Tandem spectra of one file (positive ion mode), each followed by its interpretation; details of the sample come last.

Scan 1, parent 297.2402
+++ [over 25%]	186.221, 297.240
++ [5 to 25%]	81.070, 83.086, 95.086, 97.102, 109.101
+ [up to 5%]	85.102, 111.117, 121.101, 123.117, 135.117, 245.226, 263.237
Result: Fragments with one fitting formula: 97.102 C7H13+, 95.086 C7H11+, 85.102 C6H13+, 83.086 C6H11+, 81.070 C6H9+. Formula: undetermined. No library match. RT = 330 s

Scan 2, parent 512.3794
+++ [over 25%]	85.102 [C6H13+], 89.060 [C4H9O2+], 133.086 [C6H13O3+]
++ [5 to 25%]	117.091 [C6H13O2+], 177.112 [C8H17O4+], 185.190 [C12H25O+], 200.237 [C13H30N+], 205.107 [C9H17O5+], 229.216 [C14H29O2+], 273.242 [C16H33O3+], 327.201 [C14H31O8+], 467.357 [C24H51O8+], 468.361, 512.380 [C25H54NO9+ precursor]
Result: C25H54NO9+; most likely C25H50O9 as [M+NH4]+. No structure assigned. RT = 324 s

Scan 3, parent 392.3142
+++ [over 25%]	81.019, 149.023, 262.177 [C14H25NNaO2+], 276.193 [C15H27NNaO2+], 392.314 [C22H43NNaO3+ precursor]
++ [5 to 25%]	89.060, 94.027 [C3H5NNaO+], 150.089 [C7H13NNaO+], 195.123, 236.162 [C12H23NNaO2+], 250.177 [C13H25NNaO2+], 263.181, 277.196, 374.303 [C22H41NNaO2+]
Result: C22H43NNaO3+; most likely C22H43NO3 as [M+Na]+. No structure assigned. RT = 331 s

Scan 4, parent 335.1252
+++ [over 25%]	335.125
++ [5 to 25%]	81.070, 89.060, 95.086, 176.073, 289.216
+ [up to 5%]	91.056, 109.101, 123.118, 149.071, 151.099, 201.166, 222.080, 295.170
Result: Best ion formula, uncertain: C19H20NaO4+. RT = 320 s

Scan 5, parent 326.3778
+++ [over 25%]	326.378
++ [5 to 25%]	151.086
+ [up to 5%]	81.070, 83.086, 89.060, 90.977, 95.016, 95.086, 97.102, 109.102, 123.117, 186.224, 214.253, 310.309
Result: Best ion formula, uncertain: C22H48N+. The call may need more than this one scan. RT = 333 s

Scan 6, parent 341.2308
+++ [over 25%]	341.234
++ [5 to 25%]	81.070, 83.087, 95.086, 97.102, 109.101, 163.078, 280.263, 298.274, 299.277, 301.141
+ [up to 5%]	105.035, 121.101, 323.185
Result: Fragments with one fitting formula: 121.101 C9H13+, 109.101 C8H13+, 97.102 C7H13+, 95.086 C7H11+, 81.070 C6H9+. Formula: undetermined. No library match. RT = 329 s

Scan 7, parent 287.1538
+++ [over 25%]	180.081 [C13H10N+], 181.088 [C13H11N+•]
++ [5 to 25%]	182.092, 287.154 [C20H19N2+ precursor]
+ [up to 5%]	195.091 [C13H11N2+]
Result: C20H19N2+; most likely C20H18N2 as [M+H]+. No structure assigned. RT = 323 s

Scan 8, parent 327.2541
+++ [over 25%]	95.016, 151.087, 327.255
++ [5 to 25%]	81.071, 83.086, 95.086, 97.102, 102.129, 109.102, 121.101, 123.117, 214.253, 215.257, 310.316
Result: Best ion formula, uncertain: C19H35O4+. RT = 324 s

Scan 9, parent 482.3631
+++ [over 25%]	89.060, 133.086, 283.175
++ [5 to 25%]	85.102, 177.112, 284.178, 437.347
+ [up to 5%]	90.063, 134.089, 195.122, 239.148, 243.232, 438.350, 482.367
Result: Fragments with one fitting formula: 89.060 C4H9O2+, 85.102 C6H13+. Often a marker: 89.060 (polyethylene glycol unit); isomers are possible. Formula: undetermined. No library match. RT = 333 s

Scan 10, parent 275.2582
+++ [over 25%]	85.102 [C6H13+], 89.060, 107.071 [C4H11O3+]
++ [5 to 25%]	81.071, 90.064, 93.070 [C7H9+], 95.087, 109.101 [C8H13+], 119.087, 121.103, 133.103, 135.117 [C10H15+], 149.134, 231.214
Result: Likely 2-(2-dodecoxyethoxy)ethanol, CCCCCCCCCCCCOCCOCCO or a close isomer (C16H34O3, [M+H]+). RT = 332 s.
Candidates for C16H34O3 [M+H]+, with the chance of each: 2-(2-dodecoxyethoxy)ethanol, CCCCCCCCCCCCOCCOCCO (0.72); not listed (0.28)

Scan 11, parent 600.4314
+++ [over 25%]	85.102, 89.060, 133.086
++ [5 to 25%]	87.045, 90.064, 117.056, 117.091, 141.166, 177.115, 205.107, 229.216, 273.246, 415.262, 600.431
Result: Fragments with one fitting formula: 89.060 C4H9O2+, 87.045 C4H7O2+, 85.102 C6H13+. Often a marker: 89.060 (polyethylene glycol unit); isomers are possible. Formula: undetermined. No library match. RT = 323 s

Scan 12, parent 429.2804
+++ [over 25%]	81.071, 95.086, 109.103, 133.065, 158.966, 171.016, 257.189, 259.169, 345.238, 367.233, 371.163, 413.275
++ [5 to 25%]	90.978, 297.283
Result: Fragments with one fitting formula: 95.086 C7H11+. Formula: undetermined. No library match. RT = 326 s

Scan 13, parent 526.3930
+++ [over 25%]	85.102 [C6H13+], 89.060 [C4H9O2+], 133.086 [C6H13O3+]
++ [5 to 25%]	97.102 [C7H13+], 117.091 [C6H13O2+], 177.112 [C8H17O4+], 205.107 [C9H17O5+], 243.232 [C15H31O2+], 287.258 [C17H35O3+], 327.201 [C14H31O8+], 481.373 [C25H53O8+], 526.393 [C26H56NO9+ precursor]
+ [up to 5%]	90.064, 482.377
Result: C26H56NO9+; most likely C26H52O9 as [M+NH4]+. No structure assigned. Likely class: Carboxylic acids and derivatives. RT = 331 s.
Candidates for C26H52O9 [M+NH4]+, with the chance of each: CCCCCCCCCCCOCCOCCOCCOCCOCCOCCOCCOC=O (in silico) (0.14); not listed (0.86)

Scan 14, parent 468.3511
+++ [over 25%]	89.060 [C4H9O2+], 133.086 [C6H13O3+], 283.175 [C12H27O7+]
++ [5 to 25%]	85.102 [C6H13+], 90.063, 177.112 [C8H17O4+], 229.216 [C14H29O2+], 284.178, 423.331 [C22H47O7+], 424.335, 468.353 [C23H50NO8+ precursor]
+ [up to 5%]	134.089, 195.123, 273.242
Result: Best ion formula, uncertain: C23H50NO8+. The call may need more than this one scan. RT = 326 s

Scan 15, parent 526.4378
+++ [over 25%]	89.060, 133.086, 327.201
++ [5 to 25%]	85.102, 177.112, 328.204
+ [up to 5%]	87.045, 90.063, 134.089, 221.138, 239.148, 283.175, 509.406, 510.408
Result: Fragments with one fitting formula: 89.060 C4H9O2+, 85.102 C6H13+. Often a marker: 89.060 (polyethylene glycol unit); isomers are possible. Formula: undetermined. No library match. RT = 335 s

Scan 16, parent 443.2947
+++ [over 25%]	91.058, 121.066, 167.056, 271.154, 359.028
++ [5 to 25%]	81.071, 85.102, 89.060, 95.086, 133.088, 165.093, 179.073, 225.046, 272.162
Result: Likely siloxane background ion. RT = 334 s

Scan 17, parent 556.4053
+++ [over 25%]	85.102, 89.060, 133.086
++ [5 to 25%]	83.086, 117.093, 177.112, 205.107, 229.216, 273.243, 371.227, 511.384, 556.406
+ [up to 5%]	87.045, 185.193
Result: Fragments with one fitting formula: 89.060 C4H9O2+, 85.102 C6H13+, 83.086 C6H11+. Often a marker: 89.060 (polyethylene glycol unit); isomers are possible. Ranked ion formulas (unconfirmed): C27H58NO10+ 0.38. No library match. RT = 323 s

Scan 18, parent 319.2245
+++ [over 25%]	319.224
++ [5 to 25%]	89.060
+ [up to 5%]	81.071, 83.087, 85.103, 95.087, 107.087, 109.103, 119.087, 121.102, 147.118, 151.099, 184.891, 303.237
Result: Best ion formula, uncertain: C18H32NaO3+. RT = 321 s

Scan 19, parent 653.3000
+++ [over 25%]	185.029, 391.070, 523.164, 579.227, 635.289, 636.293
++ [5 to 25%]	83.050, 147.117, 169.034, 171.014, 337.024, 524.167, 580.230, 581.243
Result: Precursor loses H2O to 635.289. Fragments with one fitting formula: 147.117 C11H15+, 83.050 C5H7O+. Formula: undetermined. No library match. RT = 327 s

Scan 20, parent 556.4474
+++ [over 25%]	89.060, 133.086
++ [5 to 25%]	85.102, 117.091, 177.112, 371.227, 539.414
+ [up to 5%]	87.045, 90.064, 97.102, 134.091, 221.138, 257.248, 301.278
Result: Fragments with one fitting formula: 89.060 C4H9O2+, 85.102 C6H13+. Often a marker: 89.060 (polyethylene glycol unit); isomers are possible. Formula: undetermined. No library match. RT = 328 s

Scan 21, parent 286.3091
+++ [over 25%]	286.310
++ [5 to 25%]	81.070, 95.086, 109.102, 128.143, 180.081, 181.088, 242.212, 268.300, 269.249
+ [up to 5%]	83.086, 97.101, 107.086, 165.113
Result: Precursor loses H2O to 268.300. Fragments with one fitting formula: 128.143 C8H18N+, 83.086 C6H11+, 81.070 C6H9+. Formula: undetermined. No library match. RT = 327 s

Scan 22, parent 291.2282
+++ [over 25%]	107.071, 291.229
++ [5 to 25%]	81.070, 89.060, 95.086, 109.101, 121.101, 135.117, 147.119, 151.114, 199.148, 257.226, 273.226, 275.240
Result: Best ion formula, uncertain: C17H32NaO2+. A better scan would help confirm this. RT = 329 s

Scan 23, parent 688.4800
+++ [over 25%]	85.103, 89.060 [C4H9O2+], 133.086 [C6H13O3+], 688.483 [C33H70NO13+ precursor]
++ [5 to 25%]	81.071, 83.087, 95.087 [C7H11+], 117.056, 117.091 [C6H13O2+], 177.112 [C8H17O4+], 205.107 [C9H17O5+], 229.216 [C14H29O2+], 547.470, 548.487 [C31H66NO6+]
Result: C33H70NO13+; most likely C33H66O13 as [M+NH4]+. No structure assigned. RT = 321 s.
Candidates for C33H66O13 [M+NH4]+, with the chance of each: CCCCCCCCCCOCCOCCOCCOCCOCCOCCOCCOCCOCCOCCOCCC(=O)O (0.34); CCCCCCCCCCOCCOCCOCCOCCOCCOCCOCCOCCOCCOCCOCC(=O)OC (0.13); not listed (0.53)

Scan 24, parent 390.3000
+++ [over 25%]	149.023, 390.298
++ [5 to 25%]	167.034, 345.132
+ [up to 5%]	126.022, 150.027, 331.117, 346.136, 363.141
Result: Ion formula C22H41NNaO3+; adduct and structure open. This ion alone may not settle the call. RT = 328 s

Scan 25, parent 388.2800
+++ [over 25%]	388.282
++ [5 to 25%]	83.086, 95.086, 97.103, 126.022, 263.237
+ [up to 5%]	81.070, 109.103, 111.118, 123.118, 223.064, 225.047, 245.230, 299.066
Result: Best ion formula, uncertain: C22H39NNaO3+. This ion alone may not settle the call. RT = 322 s

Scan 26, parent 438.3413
+++ [over 25%]	89.060 [C4H9O2+], 133.086 [C6H13O3+], 239.149 [C10H23O6+], 393.320 [C21H45O6+]
++ [5 to 25%]	85.102 [C6H13+], 90.063, 151.096 [C6H15O4+], 177.112 [C8H17O4+], 240.152, 243.231 [C15H31O2+], 394.324
+ [up to 5%]	97.101, 134.089, 195.123 [C8H19O5+]
Result: Best ion formula, uncertain: C22H48NO7+. RT = 333 s

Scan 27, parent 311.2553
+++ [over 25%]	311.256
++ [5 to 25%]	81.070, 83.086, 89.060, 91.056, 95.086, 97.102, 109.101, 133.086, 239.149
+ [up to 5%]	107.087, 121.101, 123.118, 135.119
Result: Fragments with one fitting formula: 109.101 C8H13+, 97.102 C7H13+, 95.086 C7H11+, 89.060 C4H9O2+, 83.086 C6H11+, 81.070 C6H9+. Often a marker: 89.060 (polyethylene glycol unit); isomers are possible. Formula: undetermined. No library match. RT = 332 s

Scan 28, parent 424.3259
+++ [over 25%]	89.060 [C4H9O2+], 133.086 [C6H13O3+], 239.149 [C10H23O6+], 379.305 [C20H43O6+]
++ [5 to 25%]	85.102 [C6H13+], 177.112 [C8H17O4+], 229.216 [C14H29O2+], 380.309
+ [up to 5%]	83.086, 90.063, 134.089, 151.096 [C6H15O4+], 195.123 [C8H19O5+], 240.152
Result: Best ion formula, uncertain: C21H46NO7+. RT = 326 s.
Candidates for C21H42O7 [M+NH4]+, with the chance of each: CCCCCCCCCCOCCOCCOCCOCCOCCOC=O (in silico) (0.13); not listed (0.87)

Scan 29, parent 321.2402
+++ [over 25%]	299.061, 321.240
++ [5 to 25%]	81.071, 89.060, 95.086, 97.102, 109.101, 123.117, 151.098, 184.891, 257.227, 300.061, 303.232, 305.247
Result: Best ion formula, uncertain: C18H34NaO3+. A better scan would help confirm this. RT = 333 s

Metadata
Instrument: Q Exactive
Study design: Skin swabs from the left hip of two human corpses were collected at multiple time points during a forensic decomposition study. The design follows days since placement and the transition before and after body rupture.
Run type: blank
Title: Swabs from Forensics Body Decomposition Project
